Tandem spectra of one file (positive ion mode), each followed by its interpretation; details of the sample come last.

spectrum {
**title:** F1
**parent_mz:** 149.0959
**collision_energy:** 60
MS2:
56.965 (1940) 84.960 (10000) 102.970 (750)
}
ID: Tentative composition C10H13O+. Possibly formed in the source. Some main peaks are unassigned, so the spectrum may be mixed. The spectrum may be mixed. RT 7.2 min.

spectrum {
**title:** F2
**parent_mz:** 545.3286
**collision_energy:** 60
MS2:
65.039 (111)[C5H5+] 79.054 (112)[C6H7+] 93.070 (284)[C7H9+]
121.072 (108) 149.096 (142)[C10H13O+] 163.075 (103)[C10H11O2+]
203.053 (139)[C6H12NaO6+] 248.124 (130) 343.957 (127)
365.267 (1165)[C20H38NaO4+ loss of C6H12O6] 366.267 (155) 375.127 (446)
410.330 (110) 456.992 (127) 545.329 (10000)[C26H50NaO10+ (precursor)]
}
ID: Tentative composition C26H50NaO10+. This scan alone may not settle the call. (p = 0.72). RT 7.2 min.

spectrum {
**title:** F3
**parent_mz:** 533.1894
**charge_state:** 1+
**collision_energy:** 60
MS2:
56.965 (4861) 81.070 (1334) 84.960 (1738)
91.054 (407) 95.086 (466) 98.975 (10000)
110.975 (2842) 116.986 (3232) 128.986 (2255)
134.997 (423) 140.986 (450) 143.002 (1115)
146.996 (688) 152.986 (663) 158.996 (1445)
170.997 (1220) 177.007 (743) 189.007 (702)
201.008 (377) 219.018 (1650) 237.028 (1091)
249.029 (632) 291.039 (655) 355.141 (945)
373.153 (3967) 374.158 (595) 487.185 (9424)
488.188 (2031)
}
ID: Precursor loses CH2O2 to 487.185. Small ions: 81.070 C6H9+. No formula scored well. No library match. RT 7.3 min.

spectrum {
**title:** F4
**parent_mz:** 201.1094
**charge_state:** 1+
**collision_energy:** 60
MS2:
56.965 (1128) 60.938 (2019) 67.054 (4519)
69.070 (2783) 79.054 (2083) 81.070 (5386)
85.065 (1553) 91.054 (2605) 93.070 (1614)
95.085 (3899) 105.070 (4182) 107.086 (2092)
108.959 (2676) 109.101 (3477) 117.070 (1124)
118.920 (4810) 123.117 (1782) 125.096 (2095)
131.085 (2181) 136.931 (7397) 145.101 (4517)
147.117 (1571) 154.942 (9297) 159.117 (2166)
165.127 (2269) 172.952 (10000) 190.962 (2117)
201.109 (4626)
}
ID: No formula scored well. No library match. The spectrum may be mixed. RT 7.3 min.

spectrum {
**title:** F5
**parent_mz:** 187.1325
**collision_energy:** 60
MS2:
55.054 (585)[C4H7+ loss of C6H12O3] 59.930 (1389) 60.938 (1227)
67.054 (4749)[C5H7+ loss of C5H12O3] 69.070 (5601)[C5H9+ loss of C5H10O3] 71.049 (1431)[C4H7O+ loss of C6H12O2]
77.941 (309) 79.054 (449)[C6H7+ loss of C4H12O3] 81.070 (1835)[C6H9+ loss of C4H10O3]
91.054 (506)[C7H7+ loss of C3H12O3] 95.085 (1217)[C7H11+ loss of C3H8O3] 105.070 (222)
107.086 (629)[C8H11+ loss of C2H8O3] 109.101 (10000)[C8H13+ loss of C2H6O3] 113.060 (259)
113.096 (389) 118.921 (322) 118.967 (3608)
119.975 (3147) 123.117 (911)[C9H15+ loss of CH2O2 + H2O] 127.112 (686)[C8H15O+ loss of C2H4O2]
136.931 (625) 144.997 (255) 151.112 (516)[C10H15O+ loss of 2 H2O]
154.942 (664) 169.122 (378) 172.952 (823)
173.117 (322)
}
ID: C10H19O3+; most likely C10H18O3 as [M+H]+. No structure assigned. (p = 0.82) The spectrum may be mixed. RT 7.3 min.
Candidates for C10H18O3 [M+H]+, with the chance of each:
- 2-(2,6,6-trimethyloxan-2-yl)acetic acid, CC1(C)CCCC(C)(CC(=O)O)O1 0.13
- none of these 0.87

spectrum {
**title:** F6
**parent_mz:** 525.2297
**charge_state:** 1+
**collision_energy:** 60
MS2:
55.054 (247)[C4H7+] 67.054 (651)[C5H7+] 69.034 (212)[C4H5O+]
69.070 (738)[C5H9+] 79.054 (506)[C6H7+] 81.033 (169)[C5H5O+]
81.070 (1670)[C6H9+] 83.086 (179)[C6H11+] 85.029 (204)[C4H5O2+]
85.064 (160)[C5H9O+] 91.054 (541)[C7H7+] 93.070 (935)[C7H9+]
95.085 (829)[C7H11+] 105.070 (341)[C8H9+] 107.086 (426)[C8H11+]
109.101 (468)[C8H13+] 119.085 (321)[C9H11+] 121.101 (352)[C9H13+]
123.117 (379)[C9H15+] 133.101 (180)[C10H13+] 135.117 (200)[C10H15+]
137.132 (228)[C10H17+] 149.133 (262)[C11H17+] 291.268 (204)[C20H35O+]
329.140 (166) 339.681 (159) 411.850 (170)
525.229 (10000)[C24H38NaO11+ (precursor)]
}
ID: Tentative composition C24H38NaO11+. This ion alone may not settle the call. (p = 0.83). RT 7.3 min.

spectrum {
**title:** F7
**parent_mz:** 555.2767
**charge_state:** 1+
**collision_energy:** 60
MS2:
65.039 (96)[C5H5+] 78.934 (87) 79.054 (174)[C6H7+]
81.070 (119)[C6H9+] 91.054 (1154)[C7H7+] 93.070 (138)[C7H9+]
95.049 (161)[C6H7O+] 105.045 (144) 107.049 (127)[C7H7O+]
107.085 (122)[C8H11+] 119.085 (291)[C9H11+] 138.818 (113)
143.005 (109) 291.100 (123) 295.854 (119)
325.971 (131) 335.094 (316)[C11H20NaO10+] 381.905 (120)
383.824 (113) 386.850 (132) 455.190 (259)[C20H32NaO10+ loss of C6H12O]
515.050 (122) 555.278 (10000)[C26H44NaO11+ (precursor)]
}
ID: Tentative composition C26H44NaO11+. This ion alone may not settle the call. (p = 0.68). RT 7.4 min.

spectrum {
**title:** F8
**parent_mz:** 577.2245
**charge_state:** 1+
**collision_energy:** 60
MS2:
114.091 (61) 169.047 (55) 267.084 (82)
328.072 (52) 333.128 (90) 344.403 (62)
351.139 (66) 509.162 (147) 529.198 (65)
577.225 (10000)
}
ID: Tentative composition C27H38NaO12+. This scan alone may not settle the call. RT 7.4 min.

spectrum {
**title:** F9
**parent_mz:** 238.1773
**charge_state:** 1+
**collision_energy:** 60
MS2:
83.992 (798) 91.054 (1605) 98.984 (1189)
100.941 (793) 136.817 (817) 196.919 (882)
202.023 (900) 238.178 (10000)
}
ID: Composition C12H25NNaO2+; not identified further. This ion alone may not settle the call. RT 7.5 min.

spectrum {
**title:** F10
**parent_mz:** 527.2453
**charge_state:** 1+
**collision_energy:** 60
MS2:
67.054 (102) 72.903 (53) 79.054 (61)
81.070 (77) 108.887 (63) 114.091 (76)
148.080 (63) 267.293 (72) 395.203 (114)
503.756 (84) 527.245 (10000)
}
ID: Composition C24H40NaO11+; not identified further. This scan alone may not settle the call. RT 7.5 min.

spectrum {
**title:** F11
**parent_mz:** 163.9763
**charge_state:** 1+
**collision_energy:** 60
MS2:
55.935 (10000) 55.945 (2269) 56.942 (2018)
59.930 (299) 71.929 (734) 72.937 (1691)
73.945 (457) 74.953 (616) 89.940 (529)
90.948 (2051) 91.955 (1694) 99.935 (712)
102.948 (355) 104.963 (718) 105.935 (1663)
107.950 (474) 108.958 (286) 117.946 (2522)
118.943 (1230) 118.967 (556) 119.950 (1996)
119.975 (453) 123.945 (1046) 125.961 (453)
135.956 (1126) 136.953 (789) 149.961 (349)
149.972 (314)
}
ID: Reads as inorganic or metal-containing ion. (p = 0.80). RT 7.6 min.

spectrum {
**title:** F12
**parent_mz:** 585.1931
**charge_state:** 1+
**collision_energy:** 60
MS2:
60.080 (114) 65.018 (272) 65.022 (304)
81.069 (142)[C6H9+] 95.049 (157)[C6H7O+] 110.033 (122)
114.091 (140) 132.166 (147) 165.089 (147)[C8H14NaO2+]
213.073 (232)[C8H14NaO5+] 357.115 (913)[C14H22NaO9+] 370.187 (177)
455.130 (272)[C22H24NaO9+ loss of C6H10O3] 525.174 (750) 585.194 (10000)[C28H34NaO12+ (precursor)]
}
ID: C28H34NaO12+; most likely C28H34O12 as [M+Na]+. No structure assigned. (p = 0.88). RT 7.6 min.

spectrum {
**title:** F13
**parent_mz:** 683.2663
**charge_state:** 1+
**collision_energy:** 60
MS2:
75.919 (294) 204.129 (166) 237.771 (196)
251.125 (204)[C12H20NaO4+] 320.983 (188) 437.174 (223)
455.188 (1143)[C20H32NaO10+] 456.195 (190) 597.690 (212)
621.266 (2754)[C33H42NaO10+ loss of CH2O3] 622.271 (1214) 623.243 (422)
665.139 (206) 665.252 (457) 683.267 (10000)[C34H44NaO13+ (precursor)]
}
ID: C34H44NaO13+; most likely C34H44O13 as [M+Na]+. No structure assigned. (p = 0.82). RT 7.7 min.

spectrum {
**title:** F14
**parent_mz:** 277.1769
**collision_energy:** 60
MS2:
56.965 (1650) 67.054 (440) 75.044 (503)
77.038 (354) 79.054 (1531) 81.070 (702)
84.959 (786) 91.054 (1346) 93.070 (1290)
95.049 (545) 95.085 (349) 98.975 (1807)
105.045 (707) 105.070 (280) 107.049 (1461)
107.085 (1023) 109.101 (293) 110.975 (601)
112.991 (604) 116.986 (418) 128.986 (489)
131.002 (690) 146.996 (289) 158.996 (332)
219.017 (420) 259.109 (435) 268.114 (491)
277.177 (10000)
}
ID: Composition C15H26NaO3+; not identified further. Possibly formed in the source. RT 7.7 min.

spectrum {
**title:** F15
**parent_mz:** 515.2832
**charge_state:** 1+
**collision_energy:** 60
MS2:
57.034 (1064)[C3H5O+] 59.049 (4546)[C3H7O+] 67.054 (2515)[C5H7+]
69.033 (1246)[C4H5O+] 75.044 (5356)[C3H7O2+] 77.038 (705)[C6H5+]
79.054 (10000)[C6H7+] 81.033 (1611)[C5H5O+] 81.070 (5923)[C6H9+]
85.028 (1041)[C4H5O2+] 91.054 (4006)[C7H7+] 93.070 (1893)[C7H9+]
95.049 (1829)[C6H7O+] 95.085 (768)[C7H11+] 97.028 (852)[C5H5O2+]
105.034 (1313)[C7H5O+] 105.045 (2374) 105.070 (721)[C8H9+]
107.049 (9844)[C7H7O+] 107.085 (2522)[C8H11+] 109.101 (2443)[C8H13+]
119.086 (1081)[C9H11+] 135.117 (1003)[C10H15+] 137.096 (2239)[C9H13O+]
165.091 (4048)[C10H13O2+] 183.101 (833)[C10H15O3+] 327.142 (939)
515.281 (2512)[C26H43O10+ (precursor)]
}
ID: Tentative composition C26H43O10+. This ion alone may not settle the call. (p = 0.74). RT 7.7 min.

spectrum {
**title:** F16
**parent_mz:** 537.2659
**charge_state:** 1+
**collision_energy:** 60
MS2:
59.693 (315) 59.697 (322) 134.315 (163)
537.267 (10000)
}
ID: Tentative composition C26H42NaO10+. This scan alone may not settle the call. RT 7.7 min.

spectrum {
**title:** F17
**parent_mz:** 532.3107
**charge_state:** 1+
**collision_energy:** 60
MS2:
57.034 (988)[C3H5O+] 59.049 (4314)[C3H7O+] 67.054 (2432)[C5H7+]
69.033 (1082)[C4H5O+] 75.044 (5259)[C3H7O2+] 77.038 (769)[C6H5+]
79.054 (10000)[C6H7+] 81.033 (1624)[C5H5O+] 81.070 (6030)[C6H9+]
85.028 (974)[C4H5O2+] 91.054 (3542)[C7H7+] 93.070 (1357)[C7H9+]
95.049 (1641)[C6H7O+] 97.028 (1058)[C5H5O2+] 105.034 (1240)[C7H5O+]
105.045 (2114) 107.049 (9048)[C7H7O+] 107.085 (1130)[C8H11+]
109.101 (2273)[C8H13+] 119.086 (887)[C9H11+] 127.039 (547)[C6H7O3+]
135.117 (681)[C10H15+] 137.096 (2739)[C9H13O+] 165.091 (4473)[C10H13O2+]
183.102 (1399)[C10H15O3+] 309.134 (811) 327.143 (1475)[C16H23O7+]
345.154 (1193)[C16H25O8+ loss of C10H21NO2]
}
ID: Tentative composition C26H46NO10+. (p = 0.80). RT 7.7 min.

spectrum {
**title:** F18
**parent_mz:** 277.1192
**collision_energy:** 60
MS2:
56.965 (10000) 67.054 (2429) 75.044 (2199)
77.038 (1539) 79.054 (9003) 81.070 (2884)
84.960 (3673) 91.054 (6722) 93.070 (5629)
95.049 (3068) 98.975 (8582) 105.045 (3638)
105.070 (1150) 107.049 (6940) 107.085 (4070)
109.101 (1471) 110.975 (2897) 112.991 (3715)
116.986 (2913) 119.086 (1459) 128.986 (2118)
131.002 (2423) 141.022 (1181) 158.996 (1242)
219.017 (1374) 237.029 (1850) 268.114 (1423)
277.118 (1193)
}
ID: Small ions: 119.086 C9H11+, 109.101 C8H13+, 107.085 C8H11+, 107.049 C7H7O+, 105.070 C8H9+, 105.045 C6H5N2+, 95.049 C6H7O+, 93.070 C7H9+, 91.054 C7H7+, 81.070 C6H9+, 79.054 C6H7+, 77.038 C6H5+, 75.044 C3H7O2+, 67.054 C5H7+. Possible markers: 91.054 (benzyl or tropylium). No formula scored well. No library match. RT 7.7 min.

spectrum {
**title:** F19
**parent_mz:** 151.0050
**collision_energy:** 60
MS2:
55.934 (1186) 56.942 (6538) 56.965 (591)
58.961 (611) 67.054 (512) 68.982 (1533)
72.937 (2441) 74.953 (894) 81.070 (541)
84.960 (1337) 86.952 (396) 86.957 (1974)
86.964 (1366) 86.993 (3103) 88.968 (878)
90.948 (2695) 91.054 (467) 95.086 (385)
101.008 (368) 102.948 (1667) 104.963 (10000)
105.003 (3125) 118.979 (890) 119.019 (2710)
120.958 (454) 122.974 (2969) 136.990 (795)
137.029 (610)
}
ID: Reads as inorganic or metal-containing ion. (p = 0.80). RT 7.7 min.

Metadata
Organism: Quercus ilex
Instrument: Thermo Q Exactive Orbitrap
Time: day 12
Method: positive mode
Material: leaf
Treatment: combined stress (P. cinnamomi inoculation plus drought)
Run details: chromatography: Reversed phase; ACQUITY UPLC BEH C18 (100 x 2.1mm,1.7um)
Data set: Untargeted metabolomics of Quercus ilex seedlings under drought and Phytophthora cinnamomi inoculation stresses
